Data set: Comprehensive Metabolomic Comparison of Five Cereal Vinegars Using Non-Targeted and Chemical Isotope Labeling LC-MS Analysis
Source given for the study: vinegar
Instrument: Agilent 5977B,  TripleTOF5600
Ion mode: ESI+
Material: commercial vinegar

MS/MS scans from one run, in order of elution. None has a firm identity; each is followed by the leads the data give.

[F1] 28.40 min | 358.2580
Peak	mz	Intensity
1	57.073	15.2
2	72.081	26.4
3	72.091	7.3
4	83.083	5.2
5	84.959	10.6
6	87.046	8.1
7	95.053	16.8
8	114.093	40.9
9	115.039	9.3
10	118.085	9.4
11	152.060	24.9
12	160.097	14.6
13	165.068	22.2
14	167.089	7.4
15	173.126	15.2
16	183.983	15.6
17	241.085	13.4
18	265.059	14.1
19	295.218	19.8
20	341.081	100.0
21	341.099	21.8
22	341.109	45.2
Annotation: Fragments with one fitting formula: 115.039 C5H7O3+, 72.081 C4H10N+. No formula scored well. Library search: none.

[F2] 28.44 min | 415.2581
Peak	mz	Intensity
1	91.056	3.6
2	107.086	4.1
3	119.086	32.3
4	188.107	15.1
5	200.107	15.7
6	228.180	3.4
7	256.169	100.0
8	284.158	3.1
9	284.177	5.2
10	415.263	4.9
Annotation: Fragments with one fitting formula: 119.086 C9H11+. Candidate ion formulas, none certain: C24H35N2O4+ 0.28. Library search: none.

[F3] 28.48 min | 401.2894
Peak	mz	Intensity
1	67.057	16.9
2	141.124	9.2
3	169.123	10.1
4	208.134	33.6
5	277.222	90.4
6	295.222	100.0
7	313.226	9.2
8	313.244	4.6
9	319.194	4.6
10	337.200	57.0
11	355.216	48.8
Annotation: Best ion formula, uncertain: C22H41O6+. Much of the strong signal is not assigned to this ion.

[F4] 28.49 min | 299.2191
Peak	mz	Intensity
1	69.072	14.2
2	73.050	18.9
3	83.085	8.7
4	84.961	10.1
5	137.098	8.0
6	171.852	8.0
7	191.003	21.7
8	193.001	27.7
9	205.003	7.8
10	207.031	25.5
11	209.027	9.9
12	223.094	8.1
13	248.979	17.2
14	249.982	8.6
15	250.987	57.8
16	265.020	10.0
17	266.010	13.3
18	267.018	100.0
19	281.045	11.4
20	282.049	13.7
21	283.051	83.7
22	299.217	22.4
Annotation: Fragments with one fitting formula: 83.085 C6H11+. No formula scored well. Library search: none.

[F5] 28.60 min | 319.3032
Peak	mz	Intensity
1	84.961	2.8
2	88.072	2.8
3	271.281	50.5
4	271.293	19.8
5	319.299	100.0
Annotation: The ion is C18H40NO3+. What was isolated is the M+1 isotope of that ion.

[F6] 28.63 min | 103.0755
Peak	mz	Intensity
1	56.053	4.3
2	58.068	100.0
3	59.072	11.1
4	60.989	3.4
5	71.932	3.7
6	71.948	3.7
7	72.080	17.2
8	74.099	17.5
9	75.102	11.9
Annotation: The ion is C5H11O2+. Much of the strong signal is not assigned to this ion.

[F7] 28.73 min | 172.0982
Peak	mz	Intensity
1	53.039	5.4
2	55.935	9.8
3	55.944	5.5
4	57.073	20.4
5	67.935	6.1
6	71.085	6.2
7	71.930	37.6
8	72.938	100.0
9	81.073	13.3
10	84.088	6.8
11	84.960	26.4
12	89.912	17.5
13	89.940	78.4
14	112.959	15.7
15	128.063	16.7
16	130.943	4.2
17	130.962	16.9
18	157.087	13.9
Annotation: Fragments with one fitting formula: 157.087 C8H13O3+, 53.039 C4H5+. No formula scored well. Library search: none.

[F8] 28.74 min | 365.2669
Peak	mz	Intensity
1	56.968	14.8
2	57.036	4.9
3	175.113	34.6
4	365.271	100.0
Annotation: Best ion formula, uncertain: C22H37O4+.
Peak formulas, by exact mass: 175.113 = C12H15O+ | 365.271 = precursor

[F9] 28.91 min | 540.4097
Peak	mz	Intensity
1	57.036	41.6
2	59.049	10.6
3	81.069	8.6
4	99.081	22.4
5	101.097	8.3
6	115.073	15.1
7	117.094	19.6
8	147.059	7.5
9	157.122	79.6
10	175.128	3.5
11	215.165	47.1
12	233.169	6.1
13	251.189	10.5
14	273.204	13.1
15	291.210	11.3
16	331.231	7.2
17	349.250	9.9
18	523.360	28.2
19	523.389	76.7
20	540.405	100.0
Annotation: Fragments with one fitting formula: 101.097 C6H13O+, 59.049 C3H7O+. No formula scored well. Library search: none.

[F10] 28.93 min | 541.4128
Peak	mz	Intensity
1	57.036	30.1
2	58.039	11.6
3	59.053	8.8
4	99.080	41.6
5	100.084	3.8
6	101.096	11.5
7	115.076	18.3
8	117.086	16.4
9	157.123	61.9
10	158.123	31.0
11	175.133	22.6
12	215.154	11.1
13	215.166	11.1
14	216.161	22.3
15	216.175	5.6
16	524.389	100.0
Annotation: Neutral losses: NH3 to 524.389. Fragments with one fitting formula: 157.123 C9H17O2+. Candidate ion formulas, none certain: C32H53N4O3+ 0.15; C29H57N4O3S+ 0.12. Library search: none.

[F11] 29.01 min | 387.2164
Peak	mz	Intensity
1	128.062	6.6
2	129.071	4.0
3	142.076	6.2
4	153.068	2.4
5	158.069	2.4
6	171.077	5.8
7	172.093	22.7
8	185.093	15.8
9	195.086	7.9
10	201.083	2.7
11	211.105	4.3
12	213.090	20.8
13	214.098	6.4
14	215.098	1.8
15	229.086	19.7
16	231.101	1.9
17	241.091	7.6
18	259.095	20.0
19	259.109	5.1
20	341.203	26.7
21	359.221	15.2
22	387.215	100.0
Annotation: Best ion formula, uncertain: C23H31O5+.

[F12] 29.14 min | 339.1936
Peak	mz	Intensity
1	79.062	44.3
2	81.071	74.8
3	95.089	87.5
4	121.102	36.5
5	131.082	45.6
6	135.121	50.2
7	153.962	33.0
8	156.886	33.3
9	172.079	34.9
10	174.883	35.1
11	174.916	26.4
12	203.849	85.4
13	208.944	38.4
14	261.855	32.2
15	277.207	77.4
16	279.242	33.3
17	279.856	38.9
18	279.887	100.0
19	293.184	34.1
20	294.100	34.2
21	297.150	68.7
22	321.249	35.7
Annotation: Fragments with one fitting formula: 131.082 C5H11N2O2+, 121.102 C9H13+, 81.071 C6H9+. No formula scored well. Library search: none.

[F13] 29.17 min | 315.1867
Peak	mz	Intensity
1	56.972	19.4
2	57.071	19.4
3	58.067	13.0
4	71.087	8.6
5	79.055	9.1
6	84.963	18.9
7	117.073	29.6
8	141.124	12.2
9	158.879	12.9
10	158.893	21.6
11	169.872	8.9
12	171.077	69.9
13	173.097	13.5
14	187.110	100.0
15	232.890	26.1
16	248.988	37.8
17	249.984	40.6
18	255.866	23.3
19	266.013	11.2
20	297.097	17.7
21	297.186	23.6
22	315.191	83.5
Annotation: Fragments with one fitting formula: 79.055 C6H7+, 71.087 C5H11+, 57.071 C4H9+. No formula scored well. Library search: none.

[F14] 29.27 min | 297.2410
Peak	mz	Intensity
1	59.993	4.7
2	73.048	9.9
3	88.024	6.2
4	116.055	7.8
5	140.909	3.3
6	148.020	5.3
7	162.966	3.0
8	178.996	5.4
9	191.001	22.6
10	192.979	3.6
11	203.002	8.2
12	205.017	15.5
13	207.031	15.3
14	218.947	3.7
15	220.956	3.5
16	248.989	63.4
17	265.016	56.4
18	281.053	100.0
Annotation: Reads as siloxane background ion.

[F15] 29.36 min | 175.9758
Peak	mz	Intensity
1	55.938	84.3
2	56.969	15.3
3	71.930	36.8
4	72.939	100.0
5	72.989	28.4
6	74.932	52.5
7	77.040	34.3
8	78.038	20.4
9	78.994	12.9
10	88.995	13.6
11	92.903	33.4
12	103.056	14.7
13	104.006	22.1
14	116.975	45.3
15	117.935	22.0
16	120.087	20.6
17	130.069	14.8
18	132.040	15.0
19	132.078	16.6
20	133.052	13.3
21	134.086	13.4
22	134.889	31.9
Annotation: No formula scored well. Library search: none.

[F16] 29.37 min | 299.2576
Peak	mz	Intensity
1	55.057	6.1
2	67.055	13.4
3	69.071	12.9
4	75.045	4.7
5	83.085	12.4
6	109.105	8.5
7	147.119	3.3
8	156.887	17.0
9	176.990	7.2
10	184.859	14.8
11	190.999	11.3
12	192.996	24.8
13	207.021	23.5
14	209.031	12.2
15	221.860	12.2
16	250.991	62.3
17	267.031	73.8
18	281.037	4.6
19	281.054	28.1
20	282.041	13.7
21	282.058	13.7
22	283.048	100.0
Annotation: Likely formula C18H34O3 ([M+H]+, ion C18H35O3+). Much of the strong signal is not assigned to this ion.

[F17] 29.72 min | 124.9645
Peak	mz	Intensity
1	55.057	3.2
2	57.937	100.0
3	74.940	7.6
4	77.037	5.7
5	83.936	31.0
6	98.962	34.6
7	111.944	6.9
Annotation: Reads as inorganic or metal-containing ion.

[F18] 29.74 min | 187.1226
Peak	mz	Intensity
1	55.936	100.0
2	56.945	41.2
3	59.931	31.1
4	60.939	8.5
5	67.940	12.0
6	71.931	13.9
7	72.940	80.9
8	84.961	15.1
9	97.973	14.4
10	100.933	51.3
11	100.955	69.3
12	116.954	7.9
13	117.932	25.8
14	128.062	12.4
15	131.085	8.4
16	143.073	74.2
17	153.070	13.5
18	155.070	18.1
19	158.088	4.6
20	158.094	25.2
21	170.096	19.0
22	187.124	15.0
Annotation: Likely formula C12H14N2 ([M+H]+, ion C12H15N2+). Much of the strong signal is not assigned to this ion.

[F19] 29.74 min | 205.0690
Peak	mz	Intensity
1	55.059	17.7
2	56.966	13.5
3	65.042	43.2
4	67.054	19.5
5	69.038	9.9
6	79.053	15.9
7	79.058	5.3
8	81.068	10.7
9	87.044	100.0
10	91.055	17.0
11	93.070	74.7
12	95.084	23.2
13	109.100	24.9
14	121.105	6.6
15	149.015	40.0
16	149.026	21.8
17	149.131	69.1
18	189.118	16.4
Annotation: Fragments with one fitting formula: 93.070 C7H9+, 91.055 C7H7+, 87.044 C4H7O2+, 67.054 C5H7+. Often a marker: 91.055 (benzyl or tropylium); isomers are possible. No formula scored well. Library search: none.

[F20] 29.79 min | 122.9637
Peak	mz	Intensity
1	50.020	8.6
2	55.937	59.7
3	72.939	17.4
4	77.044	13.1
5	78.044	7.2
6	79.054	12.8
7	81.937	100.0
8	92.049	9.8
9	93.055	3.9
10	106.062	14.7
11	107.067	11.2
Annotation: Reads as inorganic or metal-containing ion.

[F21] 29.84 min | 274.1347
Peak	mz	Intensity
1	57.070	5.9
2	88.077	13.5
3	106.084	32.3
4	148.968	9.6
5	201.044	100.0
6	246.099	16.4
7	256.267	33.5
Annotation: Fragments with one fitting formula: 88.077 C4H10NO+, 57.070 C4H9+. No formula scored well. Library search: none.

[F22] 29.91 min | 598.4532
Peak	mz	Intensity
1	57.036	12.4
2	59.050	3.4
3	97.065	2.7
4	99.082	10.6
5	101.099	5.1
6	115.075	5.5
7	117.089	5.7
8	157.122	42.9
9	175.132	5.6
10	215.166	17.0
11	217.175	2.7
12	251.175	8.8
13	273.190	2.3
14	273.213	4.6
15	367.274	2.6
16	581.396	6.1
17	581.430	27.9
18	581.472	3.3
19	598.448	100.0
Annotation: Neutral losses: NH3 to 581.430. Fragments with one fitting formula: 99.082 C6H11O+, 59.050 C3H7O+. No formula scored well. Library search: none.
